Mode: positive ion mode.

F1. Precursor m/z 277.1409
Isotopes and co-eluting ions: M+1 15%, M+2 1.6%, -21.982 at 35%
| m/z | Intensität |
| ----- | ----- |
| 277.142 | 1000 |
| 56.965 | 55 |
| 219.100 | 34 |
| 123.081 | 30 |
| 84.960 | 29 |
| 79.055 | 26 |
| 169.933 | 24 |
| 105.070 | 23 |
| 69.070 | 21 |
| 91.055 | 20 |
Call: Tentative composition C14H22NaO4+. This scan alone may not settle the call. Eluted at 7.0 min. Collision energy 60.

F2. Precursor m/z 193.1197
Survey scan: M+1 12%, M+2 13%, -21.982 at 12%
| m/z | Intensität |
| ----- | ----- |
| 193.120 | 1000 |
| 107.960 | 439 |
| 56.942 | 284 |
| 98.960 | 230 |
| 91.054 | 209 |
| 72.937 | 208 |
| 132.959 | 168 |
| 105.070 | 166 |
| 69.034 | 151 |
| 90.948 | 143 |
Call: Tentative composition C10H18NaO2+. Eluted at 6.9 min. Collision energy 60.

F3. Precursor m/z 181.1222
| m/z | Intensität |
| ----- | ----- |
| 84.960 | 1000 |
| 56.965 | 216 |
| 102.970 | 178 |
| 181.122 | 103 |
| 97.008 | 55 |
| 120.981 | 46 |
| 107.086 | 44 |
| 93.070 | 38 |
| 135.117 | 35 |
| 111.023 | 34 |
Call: Tentative composition C11H17O2+. This spectrum alone may not be enough to confirm it. Some main peaks are unassigned, so the spectrum may be mixed. The spectrum may be mixed. Eluted at 7.0 min. Collision energy 60.

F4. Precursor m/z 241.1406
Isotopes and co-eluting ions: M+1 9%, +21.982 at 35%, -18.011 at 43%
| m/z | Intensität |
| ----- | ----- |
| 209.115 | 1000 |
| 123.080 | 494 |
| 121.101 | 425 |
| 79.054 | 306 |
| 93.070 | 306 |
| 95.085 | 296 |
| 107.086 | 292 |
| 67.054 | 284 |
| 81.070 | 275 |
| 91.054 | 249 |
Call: Tentative composition C11H22NaO4+. Another ion of the same compound would help confirm this. (p = 0.75). Eluted at 7.3 min. Collision energy 60.
Peaks: 209.115 C10H18NaO3+; 123.080 C8H11O+; 121.101 C9H13+; 107.086 C8H11+; 95.085 C7H11+; 93.070 C7H9+; 91.054 C7H7+; 81.070 C6H9+; 79.054 C6H7+; 67.054 C5H7+

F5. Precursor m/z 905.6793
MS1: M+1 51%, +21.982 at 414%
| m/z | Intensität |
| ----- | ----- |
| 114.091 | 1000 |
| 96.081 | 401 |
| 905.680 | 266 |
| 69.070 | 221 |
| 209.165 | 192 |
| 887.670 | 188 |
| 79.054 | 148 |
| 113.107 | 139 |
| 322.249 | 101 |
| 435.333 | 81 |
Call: Losses from the precursor: H2O to 887.670. Fragments with one fitting formula: 114.091 C6H12NO+, 113.107 C6H13N2+, 96.081 C6H10N+, 79.054 C6H7+, 69.070 C5H9+. Eluted at 6.9 min. Collision energy 60.

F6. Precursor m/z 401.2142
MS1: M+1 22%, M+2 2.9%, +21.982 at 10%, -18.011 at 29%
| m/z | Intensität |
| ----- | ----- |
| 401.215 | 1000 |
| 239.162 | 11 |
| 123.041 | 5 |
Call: Tentative composition C18H34NaO8+. Class: Fatty Acyls. (p = 0.76). Eluted at 7.3 min. Collision energy 60.
Peaks: 401.215 C18H34NaO8+ precursor; 239.162 C12H24NaO3+; 123.041 C5H8NaO2+

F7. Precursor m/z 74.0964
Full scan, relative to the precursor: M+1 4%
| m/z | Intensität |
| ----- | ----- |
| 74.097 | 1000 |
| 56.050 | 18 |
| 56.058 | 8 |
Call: Ion formula C4H12N+; adduct and structure open. This scan alone may not settle the call. Eluted at 7.1 min. Collision energy 60.

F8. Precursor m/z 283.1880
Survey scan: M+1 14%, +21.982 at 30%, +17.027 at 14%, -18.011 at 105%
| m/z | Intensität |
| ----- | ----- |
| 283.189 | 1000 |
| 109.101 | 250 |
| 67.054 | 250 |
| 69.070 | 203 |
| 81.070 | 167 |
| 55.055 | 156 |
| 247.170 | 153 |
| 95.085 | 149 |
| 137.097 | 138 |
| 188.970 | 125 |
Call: C14H28NaO4+; most likely C14H28O4 as [M+Na]+. No structure assigned. (p = 0.78). Eluted at 7.2 min. Collision energy 60.
Peaks: 283.189 C14H28NaO4+ precursor; 137.097 C9H13O+; 109.101 C8H13+; 95.085 C7H11+; 81.070 C6H9+; 69.070 C5H9+; 67.054 C5H7+; 55.055 C4H7+

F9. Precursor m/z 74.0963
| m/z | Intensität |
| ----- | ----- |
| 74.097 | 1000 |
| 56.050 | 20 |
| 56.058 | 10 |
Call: Ion formula C4H12N+; adduct and structure open. This scan alone may not settle the call. Eluted at 6.9 min. Collision energy 60.

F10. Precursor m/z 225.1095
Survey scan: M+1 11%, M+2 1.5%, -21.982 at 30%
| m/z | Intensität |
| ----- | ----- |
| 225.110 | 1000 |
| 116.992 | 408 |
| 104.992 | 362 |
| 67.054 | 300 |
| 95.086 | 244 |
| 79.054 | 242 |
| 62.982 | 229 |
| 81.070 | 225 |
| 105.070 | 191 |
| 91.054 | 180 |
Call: Tentative composition C10H18NaO4+. (p = 0.76). Eluted at 7.2 min. Collision energy 60.
Peaks: 225.110 C10H18NaO4+ precursor; 105.070 C8H9+; 95.086 C7H11+; 91.054 C7H7+; 81.070 C6H9+; 79.054 C6H7+; 67.054 C5H7+
Possible structures for C10H18O4 [M+Na]+ (probability): 11% Sebacic acid, O=C(O)CCCCCCCCC(=O)O; 89% something else

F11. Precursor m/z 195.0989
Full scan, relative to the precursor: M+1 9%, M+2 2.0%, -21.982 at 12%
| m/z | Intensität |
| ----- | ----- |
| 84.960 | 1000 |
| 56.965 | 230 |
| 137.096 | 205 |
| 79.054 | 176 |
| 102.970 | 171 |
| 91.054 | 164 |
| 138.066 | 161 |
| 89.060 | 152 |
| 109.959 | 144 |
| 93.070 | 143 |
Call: Tentative composition C9H16NaO3+. This spectrum alone may not be enough to confirm it. Some main peaks are unassigned, so the spectrum may be mixed. Eluted at 6.8 min. Collision energy 60.

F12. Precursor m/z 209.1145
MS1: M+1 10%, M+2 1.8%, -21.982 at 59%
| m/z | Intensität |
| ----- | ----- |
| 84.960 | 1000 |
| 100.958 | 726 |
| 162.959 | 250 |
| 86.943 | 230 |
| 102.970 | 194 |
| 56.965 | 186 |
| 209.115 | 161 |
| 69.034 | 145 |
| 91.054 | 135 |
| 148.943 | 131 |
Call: Tentative composition C10H18NaO3+. Some main peaks are unassigned, so the spectrum may be mixed. Eluted at 7.3 min. Collision energy 60.

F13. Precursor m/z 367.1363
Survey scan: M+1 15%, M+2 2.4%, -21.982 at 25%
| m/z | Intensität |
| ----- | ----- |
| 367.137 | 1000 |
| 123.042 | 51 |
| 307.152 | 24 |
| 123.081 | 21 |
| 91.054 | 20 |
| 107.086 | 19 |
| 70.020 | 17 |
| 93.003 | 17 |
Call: Tentative composition C16H24NaO8+. (p = 0.83). Eluted at 6.8 min. Collision energy 60.
Peaks: 367.137 C16H24NaO8+ precursor; 123.081 C8H11O+; 123.042 C5H8NaO2+; 107.086 C8H11+; 91.054 C7H7+
Possible structures for C16H24O8 [M+Na]+ (probability): 9% CC(CCc1ccc(O)c(O)c1)OC1OC(CO)C(O)C(O)C1O; 6% CC=C(C)C(=O)OC1OC(CO)C(O)C(O)C1OC(=O)C(C)=CC; 85% something else

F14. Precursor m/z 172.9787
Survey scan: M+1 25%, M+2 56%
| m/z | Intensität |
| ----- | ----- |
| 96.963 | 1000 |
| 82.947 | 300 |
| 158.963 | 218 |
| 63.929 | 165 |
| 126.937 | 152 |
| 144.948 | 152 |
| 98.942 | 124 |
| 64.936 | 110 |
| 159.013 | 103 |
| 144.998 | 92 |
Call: Likely inorganic or metal-containing ion. (p = 0.80). Eluted at 6.8 min. Collision energy 60.

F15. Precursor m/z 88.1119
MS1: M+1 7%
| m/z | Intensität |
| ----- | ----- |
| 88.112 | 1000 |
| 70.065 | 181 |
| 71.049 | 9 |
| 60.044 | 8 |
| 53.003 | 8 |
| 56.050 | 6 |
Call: Ion formula C5H14N+; adduct and structure open. Eluted at 7.0 min. Collision energy 60.

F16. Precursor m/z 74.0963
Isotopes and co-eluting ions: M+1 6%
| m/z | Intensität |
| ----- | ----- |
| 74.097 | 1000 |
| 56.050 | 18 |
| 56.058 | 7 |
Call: Ion formula C4H12N+; adduct and structure open. This scan alone may not settle the call. Eluted at 7.2 min. Collision energy 60.

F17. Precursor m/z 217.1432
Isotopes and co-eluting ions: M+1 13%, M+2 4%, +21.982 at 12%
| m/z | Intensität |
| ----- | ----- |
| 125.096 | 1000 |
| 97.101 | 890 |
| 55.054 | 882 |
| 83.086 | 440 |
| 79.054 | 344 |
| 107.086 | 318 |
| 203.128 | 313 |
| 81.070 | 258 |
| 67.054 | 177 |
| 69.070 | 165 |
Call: Tentatively the lipid MG 8:0;O (C11H22O5, [M+H-H2O]+). (p = 0.90). Eluted at 7.2 min. Collision energy 60.
Peaks: 203.128 C10H19O4+; 125.096 C8H13O+; 107.086 C8H11+; 97.101 C7H13+; 83.086 C6H11+; 81.070 C6H9+; 79.054 C6H7+; 69.070 C5H9+; 67.054 C5H7+; 55.054 C4H7+

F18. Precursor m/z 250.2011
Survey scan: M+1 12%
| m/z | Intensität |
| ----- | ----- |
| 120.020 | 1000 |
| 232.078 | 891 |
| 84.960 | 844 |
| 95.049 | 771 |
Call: Tentative composition C12H28NO4+. This scan alone may not settle the call. Eluted at 7.1 min. Collision energy 60.

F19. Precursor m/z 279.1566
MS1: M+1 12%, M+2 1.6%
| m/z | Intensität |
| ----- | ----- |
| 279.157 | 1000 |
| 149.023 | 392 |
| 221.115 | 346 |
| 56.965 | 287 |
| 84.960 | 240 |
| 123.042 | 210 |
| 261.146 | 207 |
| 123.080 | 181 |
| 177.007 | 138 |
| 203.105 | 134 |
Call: C14H24NaO4+; most likely C14H24O4 as [M+Na]+. No structure assigned. (p = 0.92). Eluted at 6.8 min. Collision energy 60.
Peaks: 279.157 C14H24NaO4+ precursor; 261.146 C14H22NaO3+; 221.115 C11H18NaO3+; 203.105 C11H16NaO2+; 123.080 C8H11O+; 123.042 C5H8NaO2+

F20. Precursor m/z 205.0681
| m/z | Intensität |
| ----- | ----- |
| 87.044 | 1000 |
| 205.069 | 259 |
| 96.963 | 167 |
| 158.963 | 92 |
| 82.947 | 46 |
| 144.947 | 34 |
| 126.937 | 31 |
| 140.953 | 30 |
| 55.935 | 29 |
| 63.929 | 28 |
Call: [M+Na]+ of C6H14O6; probably Mannitol, OCC(O)C(O)C(O)C(O)CO or a near isomer. This scan alone may not settle the call. (p = 0.71) The spectrum may be mixed. Eluted at 7.1 min. Collision energy 60.
Peaks: 205.069 C6H14NaO6+ precursor; 87.044 C4H7O2+
Possible structures for C6H14O6 [M+Na]+ (probability): 71% Mannitol, OCC(O)C(O)C(O)C(O)CO; 29% something else

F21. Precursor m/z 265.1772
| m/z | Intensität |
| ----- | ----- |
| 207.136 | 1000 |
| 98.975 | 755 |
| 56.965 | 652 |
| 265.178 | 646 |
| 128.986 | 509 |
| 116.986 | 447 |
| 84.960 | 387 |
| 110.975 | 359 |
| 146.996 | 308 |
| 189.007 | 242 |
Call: Tentative composition C14H26NaO3+. Another ion of the same compound would help confirm this. Some main peaks are unassigned, so the spectrum may be mixed. The spectrum may be mixed. Eluted at 7.1 min. Collision energy 60.

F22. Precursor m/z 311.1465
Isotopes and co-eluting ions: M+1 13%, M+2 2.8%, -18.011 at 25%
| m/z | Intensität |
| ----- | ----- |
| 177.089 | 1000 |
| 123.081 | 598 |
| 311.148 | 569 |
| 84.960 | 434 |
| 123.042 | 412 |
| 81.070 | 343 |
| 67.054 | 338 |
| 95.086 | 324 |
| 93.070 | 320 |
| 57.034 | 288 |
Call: Tentative composition C14H24NaO6+. (p = 0.55). Eluted at 6.9 min. Collision energy 60.
Peaks: 311.148 C14H24NaO6+ precursor; 177.089 C9H14NaO2+; 123.081 C8H11O+; 123.042 C5H8NaO2+; 95.086 C7H11+; 93.070 C7H9+; 81.070 C6H9+; 67.054 C5H7+; 57.034 C3H5O+

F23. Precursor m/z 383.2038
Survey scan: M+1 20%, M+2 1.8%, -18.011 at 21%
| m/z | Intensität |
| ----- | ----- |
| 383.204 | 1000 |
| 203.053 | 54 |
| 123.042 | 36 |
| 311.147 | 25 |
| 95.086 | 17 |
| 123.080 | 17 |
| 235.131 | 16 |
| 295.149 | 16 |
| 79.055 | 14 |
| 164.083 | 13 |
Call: Tentative composition C18H32NaO7+. (p = 0.65). Eluted at 7.2 min. Collision energy 60.
Peaks: 383.204 C18H32NaO7+ precursor; 311.147 C14H24NaO6+; 235.131 C12H20NaO3+; 203.053 C6H12NaO6+; 164.083 C10H12O2+•; 123.080 C8H11O+; 123.042 C5H8NaO2+; 95.086 C7H11+; 79.055 C6H7+

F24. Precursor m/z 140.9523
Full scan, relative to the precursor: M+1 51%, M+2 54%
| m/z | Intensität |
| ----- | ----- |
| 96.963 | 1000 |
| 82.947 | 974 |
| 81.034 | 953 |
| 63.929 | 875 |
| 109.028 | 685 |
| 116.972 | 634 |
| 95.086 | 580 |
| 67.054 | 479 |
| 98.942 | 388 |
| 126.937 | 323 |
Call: Losses from the precursor: C2H2O to 98.942, CO2 to 96.963. Eluted at 7.0 min. Collision energy 60.

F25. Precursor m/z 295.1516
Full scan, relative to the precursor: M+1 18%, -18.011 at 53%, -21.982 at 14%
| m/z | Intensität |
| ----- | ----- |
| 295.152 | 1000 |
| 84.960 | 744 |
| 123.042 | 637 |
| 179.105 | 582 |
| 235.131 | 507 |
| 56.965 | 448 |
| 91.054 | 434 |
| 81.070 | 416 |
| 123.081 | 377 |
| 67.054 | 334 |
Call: Tentative composition C14H24NaO5+. Another ion of the same compound would help confirm this. (p = 0.71). Eluted at 6.9 min. Collision energy 60.
Peaks: 295.152 C14H24NaO5+ precursor; 235.131 C12H20NaO3+; 179.105 C9H16NaO2+; 123.081 C8H11O+; 123.042 C5H8NaO2+; 91.054 C7H7+; 81.070 C6H9+; 67.054 C5H7+

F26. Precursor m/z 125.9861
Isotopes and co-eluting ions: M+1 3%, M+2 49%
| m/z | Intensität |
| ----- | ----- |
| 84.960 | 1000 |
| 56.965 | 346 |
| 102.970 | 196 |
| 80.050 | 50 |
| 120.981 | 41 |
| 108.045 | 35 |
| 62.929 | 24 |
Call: Probably not a sample metabolite as such: calcium adduct ion, CaC3H4NO2+. (p = 0.65). Eluted at 7.2 min. Collision energy 60.

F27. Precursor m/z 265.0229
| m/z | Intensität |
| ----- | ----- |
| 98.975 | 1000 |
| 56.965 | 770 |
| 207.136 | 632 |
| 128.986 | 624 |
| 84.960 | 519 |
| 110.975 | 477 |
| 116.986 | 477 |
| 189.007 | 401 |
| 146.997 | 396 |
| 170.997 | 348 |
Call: Probably not a sample metabolite as such: calcium adduct ion, CaC7H13O8+. (p = 0.84) The spectrum may be mixed. Eluted at 7.1 min. Collision energy 60.

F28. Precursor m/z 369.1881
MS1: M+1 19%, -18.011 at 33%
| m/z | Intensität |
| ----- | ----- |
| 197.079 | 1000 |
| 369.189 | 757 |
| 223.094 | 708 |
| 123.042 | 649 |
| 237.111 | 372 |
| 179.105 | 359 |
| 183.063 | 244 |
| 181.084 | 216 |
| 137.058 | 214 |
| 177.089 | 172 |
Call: C17H30NaO7+; most likely C17H30O7 as [M+Na]+. No structure assigned. (p = 0.80). Eluted at 7.0 min. Collision energy 60.
Peaks: 369.189 C17H30NaO7+ precursor; 237.111 C11H18NaO4+; 223.094 C10H16NaO4+; 197.079 C8H14NaO4+; 183.063 C7H12NaO4+; 181.084 C8H14NaO3+; 179.105 C9H16NaO2+; 177.089 C9H14NaO2+; 137.058 C6H10NaO2+; 123.042 C5H8NaO2+

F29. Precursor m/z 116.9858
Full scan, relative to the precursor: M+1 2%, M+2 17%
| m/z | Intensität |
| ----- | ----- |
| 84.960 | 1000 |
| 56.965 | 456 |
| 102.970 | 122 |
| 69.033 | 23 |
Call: Likely inorganic or metal-containing ion. (p = 0.80). Eluted at 7.1 min. Collision energy 60.

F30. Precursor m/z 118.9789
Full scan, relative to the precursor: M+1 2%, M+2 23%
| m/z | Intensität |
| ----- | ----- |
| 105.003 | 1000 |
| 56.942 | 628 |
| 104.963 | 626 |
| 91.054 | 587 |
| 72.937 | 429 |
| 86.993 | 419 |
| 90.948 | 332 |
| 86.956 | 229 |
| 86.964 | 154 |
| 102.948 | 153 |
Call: Likely inorganic or metal-containing ion. (p = 0.80). Eluted at 7.2 min. Collision energy 60.

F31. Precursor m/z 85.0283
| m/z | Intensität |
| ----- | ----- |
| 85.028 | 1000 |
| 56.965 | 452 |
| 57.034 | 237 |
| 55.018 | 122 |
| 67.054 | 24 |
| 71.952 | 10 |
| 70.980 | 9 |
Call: Ion formula C4H5O2+; adduct and structure open. The spectrum may be mixed. Eluted at 7.0 min. Collision energy 60.

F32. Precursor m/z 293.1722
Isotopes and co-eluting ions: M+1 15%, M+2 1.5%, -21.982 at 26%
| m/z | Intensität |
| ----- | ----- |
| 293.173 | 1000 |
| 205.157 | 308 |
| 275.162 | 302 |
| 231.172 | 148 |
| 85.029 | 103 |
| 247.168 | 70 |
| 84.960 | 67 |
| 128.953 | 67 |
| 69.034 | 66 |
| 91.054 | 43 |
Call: Tentative composition C15H26NaO4+. (p = 0.70). Eluted at 7.3 min. Collision energy 60.
Peaks: 293.173 C15H26NaO4+ precursor; 275.162 C15H24NaO3+; 231.172 C14H24NaO+; 205.157 C12H22NaO+; 91.054 C7H7+; 85.029 C4H5O2+; 69.034 C4H5O+

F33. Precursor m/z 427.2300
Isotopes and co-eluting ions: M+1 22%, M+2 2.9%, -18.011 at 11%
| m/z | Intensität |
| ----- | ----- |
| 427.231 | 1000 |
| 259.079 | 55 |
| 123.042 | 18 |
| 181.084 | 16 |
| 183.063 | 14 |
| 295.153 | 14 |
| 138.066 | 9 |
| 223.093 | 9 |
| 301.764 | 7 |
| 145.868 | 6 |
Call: C20H36NaO8+; most likely C20H36O8 as [M+Na]+. No structure assigned. (p = 0.71). Eluted at 7.2 min. Collision energy 60.
Peaks: 427.231 C20H36NaO8+ precursor; 259.079 C9H16NaO7+; 223.093 C10H16NaO4+; 183.063 C7H12NaO4+; 181.084 C8H14NaO3+; 123.042 C5H8NaO2+

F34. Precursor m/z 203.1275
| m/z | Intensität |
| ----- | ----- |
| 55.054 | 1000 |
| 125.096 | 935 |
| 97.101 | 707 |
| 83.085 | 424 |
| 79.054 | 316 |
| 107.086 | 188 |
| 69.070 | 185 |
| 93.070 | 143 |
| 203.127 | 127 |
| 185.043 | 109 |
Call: Tentatively COC(=O)CCCCCCCC(=O)O (C10H18O4, [M+H]+). (p = 0.62) The spectrum may be mixed. Eluted at 7.3 min. Collision energy 60.
Peaks: 203.127 C10H19O4+ precursor; 125.096 C8H13O+; 107.086 C8H11+; 97.101 C7H13+; 93.070 C7H9+; 83.085 C6H11+; 79.054 C6H7+; 69.070 C5H9+; 55.054 C4H7+
Possible structures for C10H18O4 [M+H]+ (probability): 62% COC(=O)CCCCCCCC(=O)O; 9% Sebacic acid, O=C(O)CCCCCCCCC(=O)O; 29% something else

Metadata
Sample origin: Cormus domestica
Acquired on: Thermo Q Exactive Orbitrap
Study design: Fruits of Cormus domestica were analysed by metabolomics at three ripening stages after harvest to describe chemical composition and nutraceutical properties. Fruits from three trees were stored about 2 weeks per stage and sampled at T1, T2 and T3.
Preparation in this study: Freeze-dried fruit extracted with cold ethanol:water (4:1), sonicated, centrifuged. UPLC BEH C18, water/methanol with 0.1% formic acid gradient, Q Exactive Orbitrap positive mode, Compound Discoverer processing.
Sample: time: T2 (ripening stage 2); extract: ethanol:water 4:1; material: fruit; method: positive mode, data-dependent top5 MS2
Project: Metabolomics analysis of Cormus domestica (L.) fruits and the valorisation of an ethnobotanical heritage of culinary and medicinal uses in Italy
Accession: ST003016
